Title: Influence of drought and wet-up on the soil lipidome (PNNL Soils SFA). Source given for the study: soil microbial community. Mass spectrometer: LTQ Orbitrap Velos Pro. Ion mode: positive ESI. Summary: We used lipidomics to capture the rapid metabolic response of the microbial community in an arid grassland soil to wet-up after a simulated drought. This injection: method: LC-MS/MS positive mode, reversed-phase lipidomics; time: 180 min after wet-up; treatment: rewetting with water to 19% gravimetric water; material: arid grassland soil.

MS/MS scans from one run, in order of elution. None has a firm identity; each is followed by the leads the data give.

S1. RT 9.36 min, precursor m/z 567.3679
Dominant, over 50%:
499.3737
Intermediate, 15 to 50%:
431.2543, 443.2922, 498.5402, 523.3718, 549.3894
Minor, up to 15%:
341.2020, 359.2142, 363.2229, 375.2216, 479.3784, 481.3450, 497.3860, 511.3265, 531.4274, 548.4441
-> Best ion formula, uncertain: C35H51O6+. This scan alone may not settle the call.

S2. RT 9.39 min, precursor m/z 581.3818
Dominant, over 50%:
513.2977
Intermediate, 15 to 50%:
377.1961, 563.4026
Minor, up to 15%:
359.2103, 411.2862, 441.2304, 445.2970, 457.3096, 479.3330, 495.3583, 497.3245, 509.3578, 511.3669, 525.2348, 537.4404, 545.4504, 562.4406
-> Best ion formula, uncertain: C36H53O6+. This scan alone may not settle the call. Much of the strong signal is not assigned to this ion.

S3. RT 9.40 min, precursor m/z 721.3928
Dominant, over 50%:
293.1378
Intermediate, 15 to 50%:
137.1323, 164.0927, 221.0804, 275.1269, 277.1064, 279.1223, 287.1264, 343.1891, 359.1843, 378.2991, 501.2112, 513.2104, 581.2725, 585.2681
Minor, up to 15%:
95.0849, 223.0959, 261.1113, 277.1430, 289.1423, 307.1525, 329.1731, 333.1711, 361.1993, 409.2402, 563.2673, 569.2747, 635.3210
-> Low-mass fragments fit 164.0927 C7H10N5+, 137.1323 C10H17+, 95.0849 C7H11+. Tentative formulas, best first: C43H53N4O6+ (score 0.16, explains 95%).

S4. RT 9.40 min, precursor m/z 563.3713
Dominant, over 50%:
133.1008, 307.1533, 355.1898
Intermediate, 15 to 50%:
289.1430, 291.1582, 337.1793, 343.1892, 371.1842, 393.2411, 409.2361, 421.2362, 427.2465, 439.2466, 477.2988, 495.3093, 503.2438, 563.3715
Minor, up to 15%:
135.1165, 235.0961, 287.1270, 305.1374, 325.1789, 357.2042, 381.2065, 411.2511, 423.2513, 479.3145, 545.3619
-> Best ion formula, uncertain: C36H51O5+. Estimated probability 0.53.
Peaks: 133.1008 C10H13+ | 135.1165 C10H15+ | 235.0961 C13H15O4+ | 287.1270 C17H19O4+ | 289.1430 C17H21O4+ | 291.1582 C17H23O4+ | 305.1374 C17H21O5+ | 307.1533 C17H23O5+ | 325.1789 C21H25O3+ | 337.1793 C22H25O3+ | 343.1892 C21H27O4+ | 355.1898 C22H27O4+ | 357.2042 C22H29O4+ | 371.1842 C22H27O5+ | 381.2065 C24H29O4+ | 393.2411 C26H33O3+ | 409.2361 C26H33O4+ | 411.2511 C26H35O4+ | 421.2362 C27H33O4+ | 423.2513 C27H35O4+ | 427.2465 C26H35O5+ | 439.2466 C27H35O5+ | 477.2988 C31H41O4+ (C5H10O lost) | 479.3145 C31H43O4+ (C5H8O lost) | 495.3093 C31H43O5+ (C5H8 lost) | 545.3619 C36H49O4+ (H2O lost) | 563.3715 precursor

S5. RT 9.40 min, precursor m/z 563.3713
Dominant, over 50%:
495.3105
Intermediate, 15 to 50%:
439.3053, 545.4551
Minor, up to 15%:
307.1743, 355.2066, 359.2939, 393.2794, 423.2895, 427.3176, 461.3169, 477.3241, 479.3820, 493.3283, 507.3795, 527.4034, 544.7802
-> Best ion formula, uncertain: C36H51O5+. Another ion of the same compound would help confirm this. Estimated probability 0.87.
Peaks: 427.3176 C28H43O3+ | 461.3169 C35H41+ | 493.3283 C32H45O4+ (C4H6O lost) | 495.3105 C31H43O5+ (C5H8 lost)

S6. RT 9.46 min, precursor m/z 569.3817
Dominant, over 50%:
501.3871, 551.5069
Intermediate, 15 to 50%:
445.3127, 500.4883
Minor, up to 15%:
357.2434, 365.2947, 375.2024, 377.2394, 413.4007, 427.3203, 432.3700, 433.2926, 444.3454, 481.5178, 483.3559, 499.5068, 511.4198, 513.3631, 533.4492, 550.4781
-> Composition C35H53O6+; not identified further. This scan alone may not settle the call. Much of the strong signal is not assigned to this ion.

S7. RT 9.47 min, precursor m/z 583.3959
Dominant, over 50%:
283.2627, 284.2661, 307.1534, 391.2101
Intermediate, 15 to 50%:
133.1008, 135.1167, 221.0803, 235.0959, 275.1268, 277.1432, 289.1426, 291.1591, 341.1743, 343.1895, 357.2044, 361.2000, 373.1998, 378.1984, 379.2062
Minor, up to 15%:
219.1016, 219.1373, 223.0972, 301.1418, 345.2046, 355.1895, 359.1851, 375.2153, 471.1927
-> Best ion formula, uncertain: C36H55O6+. Estimated probability 0.51.
Peaks: 133.1008 C10H13+ | 135.1167 C10H15+ | 219.1016 C13H15O3+ | 219.1373 C14H19O2+ | 221.0803 C12H13O4+ | 235.0959 C13H15O4+ | 275.1268 C16H19O4+ | 277.1432 C16H21O4+ | 283.2627 C18H35O2+ | 289.1426 C17H21O4+ | 291.1591 C17H23O4+ | 301.1418 C18H21O4+ | 307.1534 C17H23O5+ | 341.1743 C21H25O4+ | 343.1895 C21H27O4+ | 345.2046 C21H29O4+ | 355.1895 C22H27O4+ | 357.2044 C22H29O4+ | 359.1851 C21H27O5+ | 361.2000 C21H29O5+ | 373.1998 C22H29O5+ | 375.2153 C22H31O5+ | 391.2101 C22H31O6+

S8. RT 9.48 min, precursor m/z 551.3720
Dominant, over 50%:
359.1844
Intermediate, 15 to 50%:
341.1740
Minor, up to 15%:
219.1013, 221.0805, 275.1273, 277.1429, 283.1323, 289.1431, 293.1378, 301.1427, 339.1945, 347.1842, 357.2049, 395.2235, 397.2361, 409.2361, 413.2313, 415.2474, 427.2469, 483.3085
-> Likely formula C35H50O5 ([M+H]+, ion C35H51O5+). Class: Prenol lipids. Estimated probability 0.75.
Peaks: 219.1013 C13H15O3+ | 221.0805 C12H13O4+ | 275.1273 C16H19O4+ | 277.1429 C16H21O4+ | 283.1323 C18H19O3+ | 289.1431 C17H21O4+ | 293.1378 C16H21O5+ | 301.1427 C18H21O4+ | 339.1945 C22H27O3+ | 341.1740 C21H25O4+ | 357.2049 C22H29O4+ | 359.1844 C21H27O5+ | 397.2361 C25H33O4+ | 413.2313 C25H33O5+ | 415.2474 C25H35O5+ | 427.2469 C26H35O5+ | 483.3085 C30H43O5+ (C5H8 lost)

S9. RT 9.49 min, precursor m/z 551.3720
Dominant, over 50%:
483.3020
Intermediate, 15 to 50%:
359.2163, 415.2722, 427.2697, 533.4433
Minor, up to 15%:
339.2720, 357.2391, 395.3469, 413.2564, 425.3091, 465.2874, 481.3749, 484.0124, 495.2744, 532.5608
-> Best ion formula, uncertain: C35H51O5+. This scan alone may not settle the call. Much of the strong signal is not assigned to this ion.

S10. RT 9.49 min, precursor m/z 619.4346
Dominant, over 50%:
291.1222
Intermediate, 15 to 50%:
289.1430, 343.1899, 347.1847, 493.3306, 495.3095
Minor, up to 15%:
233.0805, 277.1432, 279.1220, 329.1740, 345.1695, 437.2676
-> Tentative formulas, best first: C40H59O5+ (score 0.61, explains 100%). Top candidate: [M+H]+ of C40H58O5. Under C40H59O5+: main product ions: 495.3095 C31H43O5+, 493.3306 C32H45O4+, 347.1847 C20H27O5+, 345.1695 C20H25O5+, 343.1899 C21H27O4+, 329.1740 C20H25O4+, 291.1222 C16H19O5+, 289.1430 C17H21O4+, 233.0805 C13H13O4+.

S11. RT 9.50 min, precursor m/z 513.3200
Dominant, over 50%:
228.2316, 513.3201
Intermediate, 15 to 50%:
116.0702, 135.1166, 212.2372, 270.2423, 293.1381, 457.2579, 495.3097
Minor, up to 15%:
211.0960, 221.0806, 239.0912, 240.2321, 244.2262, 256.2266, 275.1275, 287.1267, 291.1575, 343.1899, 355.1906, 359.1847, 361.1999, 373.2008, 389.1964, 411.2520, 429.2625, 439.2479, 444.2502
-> Best ion formula, uncertain: C31H45O6+. This scan alone may not settle the call.

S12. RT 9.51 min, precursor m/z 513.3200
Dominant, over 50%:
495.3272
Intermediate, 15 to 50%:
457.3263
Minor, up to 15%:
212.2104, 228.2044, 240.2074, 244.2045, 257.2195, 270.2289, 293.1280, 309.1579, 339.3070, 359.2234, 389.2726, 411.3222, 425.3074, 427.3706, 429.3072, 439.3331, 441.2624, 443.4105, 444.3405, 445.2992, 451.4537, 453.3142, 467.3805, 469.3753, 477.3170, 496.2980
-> Composition C31H45O6+; not identified further. This scan alone may not settle the call. Much of the strong signal is not assigned to this ion.

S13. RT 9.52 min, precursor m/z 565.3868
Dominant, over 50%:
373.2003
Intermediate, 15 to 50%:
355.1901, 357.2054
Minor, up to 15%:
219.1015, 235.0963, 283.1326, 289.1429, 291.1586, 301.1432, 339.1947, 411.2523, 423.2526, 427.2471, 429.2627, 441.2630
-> Best ion formula, uncertain: C36H53O5+. Class: Prenol lipids. Estimated probability 0.88.
Peaks: 235.0963 C13H15O4+ | 283.1326 C18H19O3+ | 289.1429 C17H21O4+ | 291.1586 C17H23O4+ | 301.1432 C18H21O4+ | 339.1947 C22H27O3+ | 355.1901 C22H27O4+ | 357.2054 C22H29O4+ | 373.2003 C22H29O5+ | 411.2523 C26H35O4+ | 427.2471 C26H35O5+ | 429.2627 C26H37O5+ | 441.2630 C27H37O5+

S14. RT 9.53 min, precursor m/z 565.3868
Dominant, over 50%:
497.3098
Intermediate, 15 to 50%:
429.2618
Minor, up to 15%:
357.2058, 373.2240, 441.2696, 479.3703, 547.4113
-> Best ion formula, uncertain: C36H53O5+. This scan alone may not settle the call. Much of the strong signal is not assigned to this ion.

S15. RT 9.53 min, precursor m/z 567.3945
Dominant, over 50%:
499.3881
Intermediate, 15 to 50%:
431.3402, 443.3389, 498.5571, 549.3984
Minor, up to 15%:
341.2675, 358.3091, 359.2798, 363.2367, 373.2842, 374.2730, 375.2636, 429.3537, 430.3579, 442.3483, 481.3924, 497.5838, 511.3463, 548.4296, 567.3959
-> Best ion formula, uncertain: C36H53O5+. The selected precursor is its M+2 isotope peak.

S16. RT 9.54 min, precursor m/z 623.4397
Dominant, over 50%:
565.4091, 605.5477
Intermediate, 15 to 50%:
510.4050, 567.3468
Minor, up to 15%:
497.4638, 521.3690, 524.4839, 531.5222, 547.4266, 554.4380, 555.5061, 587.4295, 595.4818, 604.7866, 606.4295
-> Best ion formula, uncertain: C38H59N2O5+. This scan alone may not settle the call. Estimated probability 0.78.
Peaks: 510.4050 C34H54O3+• | 565.4091 C36H55NO4+•

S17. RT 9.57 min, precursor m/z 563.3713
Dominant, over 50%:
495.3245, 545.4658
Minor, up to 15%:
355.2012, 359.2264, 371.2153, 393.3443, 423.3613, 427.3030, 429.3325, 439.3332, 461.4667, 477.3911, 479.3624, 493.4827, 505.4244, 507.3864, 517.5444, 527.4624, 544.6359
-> Best ion formula, uncertain: C36H51O5+. Another ion of the same compound would help confirm this. Estimated probability 0.86.
Peaks: 439.3332 C33H43+ | 495.3245 C35H43O2+ (CH8O3 lost)

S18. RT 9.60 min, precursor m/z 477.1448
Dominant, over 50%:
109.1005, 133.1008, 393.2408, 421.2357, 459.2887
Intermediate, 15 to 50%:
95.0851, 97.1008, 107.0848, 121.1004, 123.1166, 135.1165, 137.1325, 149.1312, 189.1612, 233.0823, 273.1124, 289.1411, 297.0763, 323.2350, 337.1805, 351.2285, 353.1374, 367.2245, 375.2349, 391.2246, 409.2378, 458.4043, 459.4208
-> Low-mass fragments fit 137.1325 C10H17+, 135.1165 C10H15+, 133.1008 C10H13+, 123.1166 C9H15+, 121.1004 C9H13+, 109.1005 C8H13+, 107.0848 C8H11+, 97.1008 C7H13+, 95.0851 C7H11+.

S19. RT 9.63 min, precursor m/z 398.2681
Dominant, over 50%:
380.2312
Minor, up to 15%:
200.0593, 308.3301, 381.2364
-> Best ion formula, uncertain: C25H36NO3+. This scan alone may not settle the call.
